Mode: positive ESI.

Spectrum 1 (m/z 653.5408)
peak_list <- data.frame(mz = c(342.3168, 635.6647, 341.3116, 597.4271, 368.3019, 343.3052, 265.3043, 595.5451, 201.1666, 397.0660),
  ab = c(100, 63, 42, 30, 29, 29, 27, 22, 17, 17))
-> Best ion formula, uncertain: C43H71O4+. What was isolated is the M+2 isotope of that ion. Retention time: 2969 s.

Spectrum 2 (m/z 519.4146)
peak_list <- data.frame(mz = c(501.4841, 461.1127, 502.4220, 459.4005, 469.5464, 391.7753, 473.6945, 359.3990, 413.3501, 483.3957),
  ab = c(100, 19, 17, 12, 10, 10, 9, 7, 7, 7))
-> Best ion formula, uncertain: C31H55N2O4+. A better scan would help confirm this. Some main peaks are unassigned, so the spectrum may be mixed. Retention time: 2971 s.

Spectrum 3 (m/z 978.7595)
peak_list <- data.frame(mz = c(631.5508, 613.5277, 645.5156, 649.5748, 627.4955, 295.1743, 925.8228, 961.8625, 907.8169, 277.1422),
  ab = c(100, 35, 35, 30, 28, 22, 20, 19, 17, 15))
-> Best ion formula, uncertain: C57H104NO11+. Likely class: Glycerolipids. A better scan would help confirm this. Confidence 0.75. Retention time: 2973 s.
Peak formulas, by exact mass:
  277.1422 C16H21O4+
  295.1743 C13H27O7+
  627.4955 C40H67O5+
  631.5508 C37H75O7+
  649.5748 C41H77O5+

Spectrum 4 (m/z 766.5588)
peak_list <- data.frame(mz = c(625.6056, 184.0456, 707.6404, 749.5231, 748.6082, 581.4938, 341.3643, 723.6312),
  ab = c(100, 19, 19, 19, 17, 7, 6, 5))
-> Best ion formula, uncertain: C40H81NO10P+. A better scan would help confirm this. Retention time: 2976 s.

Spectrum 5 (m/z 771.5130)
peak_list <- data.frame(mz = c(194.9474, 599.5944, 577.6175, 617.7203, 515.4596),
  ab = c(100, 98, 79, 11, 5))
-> Best ion formula, uncertain: C42H76O10P+. A better scan would help confirm this. Some main peaks are unassigned, so the spectrum may be mixed. Retention time: 2977 s.

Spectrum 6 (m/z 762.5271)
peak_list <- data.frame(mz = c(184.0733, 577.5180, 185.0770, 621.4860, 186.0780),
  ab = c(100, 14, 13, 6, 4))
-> Likely formula C40H76NO10P ([M+H]+, ion C40H77NO10P+). Likely class: Glycerophospholipids. Confidence 0.96. Retention time: 2978 s.
Peak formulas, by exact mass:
  184.0733 C5H15NO4P+
  577.5180 C37H69O4+
  621.4860 C34H70O7P+

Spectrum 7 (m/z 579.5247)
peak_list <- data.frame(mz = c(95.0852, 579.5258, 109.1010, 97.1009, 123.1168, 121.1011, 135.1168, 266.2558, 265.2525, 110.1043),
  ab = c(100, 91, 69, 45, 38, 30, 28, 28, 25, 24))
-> Low-mass fragments fit 135.1168 C10H15+, 123.1168 C9H15+, 121.1011 C9H13+, 109.1010 C8H13+, 97.1009 C7H13+, 95.0852 C7H11+. Candidate ion formulas, none certain: C39H67N2O+ 0.09. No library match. Retention time: 2980 s.

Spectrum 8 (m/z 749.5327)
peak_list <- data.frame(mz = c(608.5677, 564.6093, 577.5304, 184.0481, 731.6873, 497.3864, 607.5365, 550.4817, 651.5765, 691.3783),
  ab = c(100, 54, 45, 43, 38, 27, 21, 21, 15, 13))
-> Best ion formula, uncertain: C40H78O10P+. A better scan would help confirm this. Retention time: 2985 s.

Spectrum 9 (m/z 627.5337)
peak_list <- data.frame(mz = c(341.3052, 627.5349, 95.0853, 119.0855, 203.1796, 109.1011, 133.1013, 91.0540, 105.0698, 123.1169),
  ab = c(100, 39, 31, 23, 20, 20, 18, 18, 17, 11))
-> Best ion formula, uncertain: C41H71O4+. Retention time: 2987 s.
Peak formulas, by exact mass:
  91.0540 C7H7+
  95.0853 C7H11+
  105.0698 C8H9+
  109.1011 C8H13+
  119.0855 C9H11+
  123.1169 C9H15+
  133.1013 C10H13+
  203.1796 C15H23+
  341.3052 C21H41O3+
  627.5349 C41H71O4+ (precursor)

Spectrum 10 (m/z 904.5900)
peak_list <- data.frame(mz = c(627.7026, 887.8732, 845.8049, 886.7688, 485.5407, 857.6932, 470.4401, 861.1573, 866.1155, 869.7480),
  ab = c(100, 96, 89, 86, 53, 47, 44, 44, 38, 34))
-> Best ion formula, uncertain: C47H87NO13P+. Some main peaks are unassigned, so the spectrum may be mixed. Retention time: 2988 s.

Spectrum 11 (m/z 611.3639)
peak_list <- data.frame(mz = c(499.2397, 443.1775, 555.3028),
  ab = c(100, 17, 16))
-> Best ion formula, uncertain: C40H52O3P+. Likely class: Benzene and substituted derivatives. Confidence 0.66. Retention time: 2988 s.
Peak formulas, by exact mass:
  443.1775 C28H28O3P+
  499.2397 C32H36O3P+
  555.3028 C36H44O3P+
Chance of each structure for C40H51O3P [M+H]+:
  10% CC(C)(C)c1ccc(OP(Oc2ccc(-c3ccccc3)cc2)Oc2ccc(C(C)(C)C)cc2C(C)(C)C)c(C(C)(C)C)c1 (in silico)
  90% not listed

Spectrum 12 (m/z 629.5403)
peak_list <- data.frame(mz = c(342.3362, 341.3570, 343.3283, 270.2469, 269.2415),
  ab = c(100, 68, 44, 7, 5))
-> Best ion formula, uncertain: C41H71O4+. What was isolated is the M+2 isotope of that ion. Retention time: 2994 s.

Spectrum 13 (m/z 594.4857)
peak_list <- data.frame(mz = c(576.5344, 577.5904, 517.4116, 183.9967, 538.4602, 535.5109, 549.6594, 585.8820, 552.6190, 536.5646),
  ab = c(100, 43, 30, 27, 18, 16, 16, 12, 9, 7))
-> Composition C32H69NO6P+; not identified further. A better scan would help confirm this. Some main peaks are unassigned, so the spectrum may be mixed. Retention time: 2999 s.

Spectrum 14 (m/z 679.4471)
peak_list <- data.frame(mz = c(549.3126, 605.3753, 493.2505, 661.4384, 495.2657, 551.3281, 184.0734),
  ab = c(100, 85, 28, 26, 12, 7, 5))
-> Precursor loses H2O to 661.4384. Candidate ion formulas, none certain: C42H64O5P+ 0.46; C32H63N4O11+ 0.11. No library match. Retention time: 3001 s.

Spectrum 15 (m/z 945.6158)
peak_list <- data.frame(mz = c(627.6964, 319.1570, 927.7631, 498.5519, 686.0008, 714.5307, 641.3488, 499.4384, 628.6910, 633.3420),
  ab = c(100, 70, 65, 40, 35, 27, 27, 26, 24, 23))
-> Best ion formula, uncertain: C49H90N2O13P+. Another ion of the same compound would help confirm this. Some main peaks are unassigned, so the spectrum may be mixed. Retention time: 3010 s.

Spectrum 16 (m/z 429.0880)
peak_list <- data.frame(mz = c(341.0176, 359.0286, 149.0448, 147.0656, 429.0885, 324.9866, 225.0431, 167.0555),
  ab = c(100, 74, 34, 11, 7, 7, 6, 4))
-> Likely siloxane background ion. Confidence 0.95. Retention time: 3014 s.

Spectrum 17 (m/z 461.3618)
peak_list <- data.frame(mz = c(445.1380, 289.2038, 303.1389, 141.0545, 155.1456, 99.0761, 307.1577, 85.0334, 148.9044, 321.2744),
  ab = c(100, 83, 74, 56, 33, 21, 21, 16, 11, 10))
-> Composition C29H49O4+; not identified further. A better scan would help confirm this. Some main peaks are unassigned, so the spectrum may be mixed. Retention time: 3021 s.

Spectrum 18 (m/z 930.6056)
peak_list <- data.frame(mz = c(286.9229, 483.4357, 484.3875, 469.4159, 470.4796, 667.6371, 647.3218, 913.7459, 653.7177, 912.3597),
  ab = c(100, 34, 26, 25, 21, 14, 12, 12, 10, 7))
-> Best ion formula, uncertain: C49H89NO13P+. A better scan would help confirm this. Some main peaks are unassigned, so the spectrum may be mixed. Retention time: 3025 s.

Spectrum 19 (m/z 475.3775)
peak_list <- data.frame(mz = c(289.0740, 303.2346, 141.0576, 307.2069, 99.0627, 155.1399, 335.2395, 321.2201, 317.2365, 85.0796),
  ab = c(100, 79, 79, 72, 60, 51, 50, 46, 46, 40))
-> Composition C30H51O4+; not identified further. A better scan would help confirm this. Some main peaks are unassigned, so the spectrum may be mixed. Retention time: 3034 s.

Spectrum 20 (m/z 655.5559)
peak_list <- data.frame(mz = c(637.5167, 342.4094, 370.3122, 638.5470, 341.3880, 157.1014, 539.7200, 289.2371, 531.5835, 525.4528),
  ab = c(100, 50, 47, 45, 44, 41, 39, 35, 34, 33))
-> Best ion formula, uncertain: C43H73O4+. What was isolated is the M+2 isotope of that ion. Retention time: 3037 s.

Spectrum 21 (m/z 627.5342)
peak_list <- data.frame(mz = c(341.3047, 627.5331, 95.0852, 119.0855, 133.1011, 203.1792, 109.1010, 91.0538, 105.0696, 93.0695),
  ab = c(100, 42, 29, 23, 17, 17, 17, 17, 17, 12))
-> Best ion formula, uncertain: C41H71O4+. Retention time: 3051 s.
Peak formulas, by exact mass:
  91.0538 C7H7+
  93.0695 C7H9+
  95.0852 C7H11+
  105.0696 C8H9+
  109.1010 C8H13+
  119.0855 C9H11+
  133.1011 C10H13+
  203.1792 C15H23+
  341.3047 C21H41O3+
  627.5331 C41H71O4+ (precursor)

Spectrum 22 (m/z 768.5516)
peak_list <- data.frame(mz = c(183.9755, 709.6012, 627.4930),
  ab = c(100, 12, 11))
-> Best ion formula, uncertain: C43H79NO8P+. A better scan would help confirm this. Retention time: 3055 s.

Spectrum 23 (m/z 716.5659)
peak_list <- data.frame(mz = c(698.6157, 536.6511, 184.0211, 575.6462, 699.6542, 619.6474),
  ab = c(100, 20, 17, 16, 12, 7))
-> Best ion formula, uncertain: C40H78NO9+. Another ion of the same compound would help confirm this. Some main peaks are unassigned, so the spectrum may be mixed. Retention time: 3063 s.

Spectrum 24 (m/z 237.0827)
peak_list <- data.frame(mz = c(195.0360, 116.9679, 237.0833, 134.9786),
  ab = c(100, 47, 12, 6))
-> Reads as calcium adduct ion (CaC8H21O3S+). Confidence 0.93. Retention time: 3066 s.

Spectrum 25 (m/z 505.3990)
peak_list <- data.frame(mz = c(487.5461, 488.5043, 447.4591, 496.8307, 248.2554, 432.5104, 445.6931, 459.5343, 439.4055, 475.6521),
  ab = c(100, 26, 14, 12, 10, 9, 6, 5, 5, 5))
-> Composition C30H53N2O4+; not identified further. A better scan would help confirm this. Some main peaks are unassigned, so the spectrum may be mixed. Retention time: 3069 s.

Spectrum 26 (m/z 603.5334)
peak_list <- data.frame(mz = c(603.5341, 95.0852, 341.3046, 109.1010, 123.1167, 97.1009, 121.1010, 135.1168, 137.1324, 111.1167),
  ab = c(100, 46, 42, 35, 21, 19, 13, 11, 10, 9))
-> Likely formula C39H72O5 ([M+H-H2O]+, ion C39H71O4+). Likely class: Glycerolipids. Confidence 0.90. Retention time: 3069 s.
Peak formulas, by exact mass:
  95.0852 C7H11+
  97.1009 C7H13+
  109.1010 C8H13+
  111.1167 C8H15+
  121.1010 C9H13+
  123.1167 C9H15+
  135.1168 C10H15+
  137.1324 C10H17+
  341.3046 C21H41O3+
  603.5341 C39H71O4+ (precursor)

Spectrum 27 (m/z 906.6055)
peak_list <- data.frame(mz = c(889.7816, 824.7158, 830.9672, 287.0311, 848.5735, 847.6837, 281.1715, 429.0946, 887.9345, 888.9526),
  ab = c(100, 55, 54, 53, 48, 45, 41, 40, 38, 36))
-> Best ion formula, uncertain: C47H89NO13P+. A better scan would help confirm this. Some main peaks are unassigned, so the spectrum may be mixed. Retention time: 3077 s.

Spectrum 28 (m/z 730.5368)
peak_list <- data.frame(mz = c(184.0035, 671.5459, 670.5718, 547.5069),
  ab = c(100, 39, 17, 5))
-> Likely formula C40H76NO8P ([M+H]+, ion C40H77NO8P+). Likely class: Glycerophospholipids. Confidence 0.82. Retention time: 3078 s.
Peak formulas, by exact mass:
  547.5069 C36H67O3+

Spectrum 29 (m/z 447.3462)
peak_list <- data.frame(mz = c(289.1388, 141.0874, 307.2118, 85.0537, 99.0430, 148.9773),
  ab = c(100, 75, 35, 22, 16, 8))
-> Best ion formula, uncertain: C28H47O4+. Some main peaks are unassigned, so the spectrum may be mixed. Retention time: 3085 s.

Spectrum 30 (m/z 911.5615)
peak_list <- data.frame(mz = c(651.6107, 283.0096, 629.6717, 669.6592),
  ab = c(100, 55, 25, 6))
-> Best ion formula, uncertain: C47H85NaO13P+. A better scan would help confirm this. Retention time: 3088 s.

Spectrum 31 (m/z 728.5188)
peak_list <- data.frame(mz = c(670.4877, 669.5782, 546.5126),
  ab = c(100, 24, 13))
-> Best ion formula, uncertain: C38H76NNaO8P+. Likely class: Glycerophospholipids. Confidence 0.59. Retention time: 3090 s.

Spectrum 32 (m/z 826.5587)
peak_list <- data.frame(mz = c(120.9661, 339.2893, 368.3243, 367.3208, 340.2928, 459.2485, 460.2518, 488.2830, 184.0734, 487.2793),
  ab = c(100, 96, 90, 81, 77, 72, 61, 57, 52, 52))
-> Composition C45H81NO10P+; not identified further. A better scan would help confirm this. Retention time: 3098 s.

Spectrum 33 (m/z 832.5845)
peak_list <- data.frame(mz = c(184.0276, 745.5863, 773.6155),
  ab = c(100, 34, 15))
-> Best ion formula, uncertain: C48H83NO8P+. A better scan would help confirm this. Confidence 0.70. Retention time: 3112 s.
Peak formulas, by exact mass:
  184.0276 C8H9O3P+•
  745.5863 C46H82O5P+

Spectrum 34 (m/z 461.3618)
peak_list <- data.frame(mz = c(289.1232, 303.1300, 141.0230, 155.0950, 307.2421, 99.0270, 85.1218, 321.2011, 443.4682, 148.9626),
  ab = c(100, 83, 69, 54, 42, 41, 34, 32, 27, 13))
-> Best ion formula, uncertain: C29H49O4+. A better scan would help confirm this. Some main peaks are unassigned, so the spectrum may be mixed. Retention time: 3117 s.

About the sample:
Species: Homo sapiens
Acquired on: LTQ Orbitrap Velos
Study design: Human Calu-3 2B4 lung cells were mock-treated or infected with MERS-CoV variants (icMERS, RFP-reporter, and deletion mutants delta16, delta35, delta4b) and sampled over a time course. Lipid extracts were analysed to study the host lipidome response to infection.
This injection: method: lipidomics, positive mode; treatment: MERS-CoV expressing RFP infection; time: 7 hours; material: Calu-3 2B4 cells
Dataset: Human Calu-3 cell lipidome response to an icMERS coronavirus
